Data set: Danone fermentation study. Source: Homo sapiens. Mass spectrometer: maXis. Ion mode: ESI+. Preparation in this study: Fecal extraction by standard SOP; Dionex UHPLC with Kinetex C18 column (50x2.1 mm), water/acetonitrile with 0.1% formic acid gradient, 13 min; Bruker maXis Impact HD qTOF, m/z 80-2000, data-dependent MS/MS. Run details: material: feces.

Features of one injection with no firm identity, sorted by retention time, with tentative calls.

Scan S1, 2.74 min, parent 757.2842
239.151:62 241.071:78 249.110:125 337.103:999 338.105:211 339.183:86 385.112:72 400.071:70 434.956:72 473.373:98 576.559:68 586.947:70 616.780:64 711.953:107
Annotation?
Candidate ion formulas, none certain: C28H50N2NaO20+ (score 0.29, explains 71%).

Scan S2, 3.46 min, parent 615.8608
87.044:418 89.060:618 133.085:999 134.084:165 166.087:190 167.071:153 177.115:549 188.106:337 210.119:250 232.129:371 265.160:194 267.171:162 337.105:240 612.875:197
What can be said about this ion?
Fragments with one fitting formula: 166.087 C9H12NO2+, 89.060 C4H9O2+, 87.044 C4H7O2+.

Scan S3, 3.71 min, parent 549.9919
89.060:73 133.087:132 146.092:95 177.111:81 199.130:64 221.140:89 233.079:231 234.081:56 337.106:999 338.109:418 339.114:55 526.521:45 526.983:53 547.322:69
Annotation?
Fragments with one fitting formula: 146.092 C5H12N3O2+, 89.060 C4H9O2+.

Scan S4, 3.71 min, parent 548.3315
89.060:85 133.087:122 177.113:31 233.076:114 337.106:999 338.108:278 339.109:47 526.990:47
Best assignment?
Fragments with one fitting formula: 133.087 C6H13O3+, 89.060 C4H9O2+.

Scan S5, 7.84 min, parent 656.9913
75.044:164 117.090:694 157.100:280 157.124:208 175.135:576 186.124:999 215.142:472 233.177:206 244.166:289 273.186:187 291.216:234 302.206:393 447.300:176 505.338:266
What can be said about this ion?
Fragments with one fitting formula: 157.100 C12H13+, 75.044 C3H7O2+.
